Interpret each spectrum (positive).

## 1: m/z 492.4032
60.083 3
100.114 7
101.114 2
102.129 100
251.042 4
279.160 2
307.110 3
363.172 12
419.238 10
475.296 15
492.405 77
Best ion formula, uncertain: C30H54NO4+. This scan alone may not settle the call. Estimated probability 0.80. RT 3.8 min.

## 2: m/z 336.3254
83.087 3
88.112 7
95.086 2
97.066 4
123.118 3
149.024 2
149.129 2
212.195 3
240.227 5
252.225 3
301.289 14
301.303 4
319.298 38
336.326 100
Best ion formula, uncertain: C22H42NO+. Estimated probability 0.83. RT 3.8 min.
Annotated peaks: m/z 88.112 C5H14N+; m/z 95.086 C7H11+; m/z 123.118 C9H15+; m/z 301.289 C22H37+ (H2O + NH3 lost); m/z 319.298 C22H39O+ (NH3 lost); m/z 336.326 C22H42NO+ precursor

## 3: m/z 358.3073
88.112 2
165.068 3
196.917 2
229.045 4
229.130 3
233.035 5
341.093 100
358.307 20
Best ion formula, uncertain: C22H41NNaO+. Another ion of the same compound would help confirm this. Much of the strong signal is not assigned to this ion. RT 3.9 min.

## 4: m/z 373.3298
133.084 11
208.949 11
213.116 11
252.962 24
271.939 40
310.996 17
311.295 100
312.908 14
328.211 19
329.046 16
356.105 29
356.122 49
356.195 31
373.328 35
Best ion formula, uncertain: C22H45O4+. RT 4.1 min.

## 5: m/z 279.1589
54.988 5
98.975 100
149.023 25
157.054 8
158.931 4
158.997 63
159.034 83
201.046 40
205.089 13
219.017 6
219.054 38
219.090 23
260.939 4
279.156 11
Reads as calcium adduct ion (CaC10H27N2O4+). Estimated probability 0.73. RT 4.1 min.

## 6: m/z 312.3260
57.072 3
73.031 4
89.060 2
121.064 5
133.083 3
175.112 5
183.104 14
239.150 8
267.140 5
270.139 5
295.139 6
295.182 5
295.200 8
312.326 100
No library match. No formula scored well. Small ions: 89.060 C4H9O2+. RT 4.4 min.

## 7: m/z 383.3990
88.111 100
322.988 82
Ion C24H51N2O+, likely [M+H]+ of C24H50N2O; structure open. This scan alone may not settle the call. Estimated probability 0.73. RT 4.5 min.
Annotated peaks: m/z 88.111 C5H14N+
Possible structures for C24H50N2O [M+H]+ (probability): 0.24 N-[3-(dimethylamino)propyl]nonadecanamide, CCCCCCCCCCCCCCCCCCC(=O)NCCCN(C)C; 0.05 N-[2-(dimethylamino)ethyl]icosanamide, CCCCCCCCCCCCCCCCCCCC(=O)NCCN(C)C; 0.71 none of these

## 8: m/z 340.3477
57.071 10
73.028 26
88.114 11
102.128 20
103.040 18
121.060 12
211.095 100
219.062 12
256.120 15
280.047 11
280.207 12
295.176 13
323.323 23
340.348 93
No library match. No formula scored well. Precursor loses NH3 to 323.323. Small ions: 103.040 C4H7O3+, 102.128 C6H16N+, 73.028 C3H5O2+. RT 4.6 min.

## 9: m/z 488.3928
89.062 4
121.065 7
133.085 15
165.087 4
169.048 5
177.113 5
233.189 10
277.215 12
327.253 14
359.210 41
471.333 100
The ion is C27H54NO6+. RT 5.0 min.

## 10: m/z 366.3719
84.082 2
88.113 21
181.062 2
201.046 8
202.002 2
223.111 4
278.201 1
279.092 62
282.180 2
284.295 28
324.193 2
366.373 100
The ion is C24H48NO+. RT 5.1 min.

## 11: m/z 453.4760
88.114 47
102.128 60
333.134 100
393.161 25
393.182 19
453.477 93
Best ion formula, uncertain: C29H61N2O+. This scan alone may not settle the call. RT 5.2 min.

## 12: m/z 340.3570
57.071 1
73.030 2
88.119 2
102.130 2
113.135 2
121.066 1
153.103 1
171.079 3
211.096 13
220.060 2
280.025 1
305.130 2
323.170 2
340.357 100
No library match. No formula scored well. Small ions: 121.066 C8H9O+, 73.030 C3H5O2+, 57.071 C4H9+. RT 5.3 min.

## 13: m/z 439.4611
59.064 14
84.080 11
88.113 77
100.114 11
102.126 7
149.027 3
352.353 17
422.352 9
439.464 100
The ion is C28H59N2O+. This scan alone may not settle the call. Estimated probability 0.93. RT 5.3 min.
Annotated peaks: m/z 84.080 C5H10N+; m/z 88.113 C5H14N+; m/z 439.464 C28H59N2O+ precursor

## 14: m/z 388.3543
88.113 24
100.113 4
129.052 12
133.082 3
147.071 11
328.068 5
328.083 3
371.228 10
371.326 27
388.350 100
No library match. No formula scored well. Small ions: 100.113 C6H14N+, 88.113 C5H14N+. RT 5.4 min.

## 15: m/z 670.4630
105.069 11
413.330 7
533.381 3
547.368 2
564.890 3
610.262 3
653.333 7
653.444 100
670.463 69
Tentatively CCCCCCCCCCCCCCCCCC(=O)OCC(O)C1OC(c2ccc(C)cc2)OC2COC(c3ccc(C)cc3)OC21 or a related isomer (C40H60O7, [M+NH4]+). Estimated probability 0.59. RT 5.6 min.
Annotated peaks: m/z 105.069 C8H9+; m/z 653.444 C40H61O7+ (NH3 lost); m/z 670.463 C40H64NO7+ precursor
Possible structures for C40H60O7 [M+NH4]+ (probability): 0.59 CCCCCCCCCCCCCCCCCC(=O)OCC(O)C1OC(c2ccc(C)cc2)OC2COC(c3ccc(C)cc3)OC21; 0.41 none of these

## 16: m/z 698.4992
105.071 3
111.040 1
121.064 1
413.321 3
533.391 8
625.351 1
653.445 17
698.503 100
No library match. No formula scored well. Precursor loses C2H7N to 653.445. Small ions: 105.071 C8H9+. RT 5.7 min.

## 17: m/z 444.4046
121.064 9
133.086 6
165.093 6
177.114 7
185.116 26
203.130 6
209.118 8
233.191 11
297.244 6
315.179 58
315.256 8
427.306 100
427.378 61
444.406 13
The ion is C26H54NO4+. This scan alone may not settle the call. RT 5.8 min.

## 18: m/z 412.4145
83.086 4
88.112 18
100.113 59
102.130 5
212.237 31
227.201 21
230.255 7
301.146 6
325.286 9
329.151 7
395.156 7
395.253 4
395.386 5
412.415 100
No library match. Ranked ion formulas (unconfirmed): C26H54NO2+ 0.89. The first would be C26H53NO2 as [M+H]+. Under C26H54NO2+: peaks explained: 395.386 C26H51O2+, 227.201 C14H27O2+, 212.237 C14H30N+, 100.113 C6H14N+, 88.112 C5H14N+, 83.086 C6H11+. RT 5.8 min.

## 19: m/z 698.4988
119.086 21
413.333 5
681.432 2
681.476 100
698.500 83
Best ion formula, uncertain: C42H68NO7+. Estimated probability 0.58. RT 6.1 min.
Annotated peaks: m/z 119.086 C9H11+; m/z 681.476 C42H65O7+ (NH3 lost); m/z 698.500 C42H68NO7+ precursor
Possible structures for C42H64O7 [M+NH4]+ (probability): 0.14 CCCCCCCCCCCCCCCCCC(=O)OCC(O)C1OC(c2ccc(C)c(C)c2)OC2COC(c3ccc(C)c(C)c3)OC21; 0.86 none of these

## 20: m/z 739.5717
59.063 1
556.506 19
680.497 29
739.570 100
Ion C40H81N2NaO6P+, likely [M+Na]+ of C40H81N2O6P; structure open. Class: Sphingolipids. Estimated probability 0.88. RT 6.1 min.
Annotated peaks: m/z 680.497 C37H72NNaO6P+ (C3H9N lost); m/z 739.570 C40H81N2NaO6P+ precursor

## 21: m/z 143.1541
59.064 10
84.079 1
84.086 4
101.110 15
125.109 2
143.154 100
Best ion formula, uncertain: C8H19N2+. This scan alone may not settle the call. RT 6.4 min.

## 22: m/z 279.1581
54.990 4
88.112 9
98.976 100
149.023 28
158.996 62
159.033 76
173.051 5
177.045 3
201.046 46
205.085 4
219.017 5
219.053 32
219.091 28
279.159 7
Reads as calcium adduct ion (CaC10H27N2O4+). Estimated probability 0.73. RT 6.5 min.

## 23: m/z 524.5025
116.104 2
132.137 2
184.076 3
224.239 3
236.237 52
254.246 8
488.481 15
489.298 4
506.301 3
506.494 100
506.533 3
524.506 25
Likely the lipid Cer 33:1;O2 (C33H65NO3, [M+H]+). Estimated probability 0.80. RT 6.5 min.
Annotated peaks: m/z 236.237 C16H30N+; m/z 488.481 C33H62NO+ (2 H2O lost); m/z 506.494 C33H64NO2+ (H2O lost); m/z 524.506 C33H66NO3+ precursor

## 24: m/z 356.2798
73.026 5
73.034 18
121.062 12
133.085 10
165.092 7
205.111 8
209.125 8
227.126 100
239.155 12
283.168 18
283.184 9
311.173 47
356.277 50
Best ion formula, uncertain: C20H38NO4+. This scan alone may not settle the call. RT 6.6 min.

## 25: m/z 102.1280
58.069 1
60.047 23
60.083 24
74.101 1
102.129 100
Best ion formula, uncertain: C6H16N+. RT 6.7 min.

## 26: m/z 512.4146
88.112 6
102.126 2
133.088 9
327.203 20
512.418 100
Best ion formula, uncertain: C26H58NO8+. Estimated probability 0.81. RT 6.7 min.
Annotated peaks: m/z 327.203 C14H31O8+; m/z 512.418 C26H58NO8+ precursor

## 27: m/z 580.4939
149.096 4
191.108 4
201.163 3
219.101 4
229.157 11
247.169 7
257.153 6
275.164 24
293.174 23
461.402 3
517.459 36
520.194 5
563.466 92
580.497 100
Ion C35H66NO5+, likely [M+NH4]+ of C35H62O5; structure open. Estimated probability 0.89. RT 6.8 min.
Annotated peaks: m/z 149.096 C10H13O+; m/z 191.108 C12H15O2+; m/z 219.101 C13H15O3+; m/z 247.169 C16H23O2+; m/z 257.153 C17H21O2+; m/z 275.164 C17H23O3+; m/z 293.174 C17H25O4+; m/z 517.459 C34H61O3+ (CH5NO2 lost); m/z 563.466 C35H63O5+ (NH3 lost); m/z 580.497 C35H66NO5+ precursor

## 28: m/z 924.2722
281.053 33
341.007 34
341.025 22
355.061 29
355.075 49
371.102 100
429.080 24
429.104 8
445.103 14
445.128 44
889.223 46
Reads as siloxane background ion. This scan alone may not settle the call. Estimated probability 0.93. RT 6.8 min.

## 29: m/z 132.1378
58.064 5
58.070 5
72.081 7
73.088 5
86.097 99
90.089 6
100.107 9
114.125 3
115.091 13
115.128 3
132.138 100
Ion C7H18NO+, likely [M+H]+ of C7H17NO; structure open. Estimated probability 0.77. RT 6.8 min.
Annotated peaks: m/z 58.064 C3H8N+ (C4H10O lost); m/z 72.081 C4H10N+ (C3H8O lost); m/z 86.097 C5H12N+ (C2H6O lost); m/z 132.138 C7H18NO+ precursor
Possible structures for C7H17NO [M+H]+ (probability): 0.13 N-methyl-N-propylpropan-1-amine oxide, CCC[N+](C)([O-])CCC (in silico); 0.87 none of these

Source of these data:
Method: QTOF positive mode
Run type: standard
Material: lipid standards
Title: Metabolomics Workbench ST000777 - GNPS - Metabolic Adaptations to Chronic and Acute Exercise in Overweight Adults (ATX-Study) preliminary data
Tags: Metabolomics Workbench, ST000777, MS analysis
MassIVE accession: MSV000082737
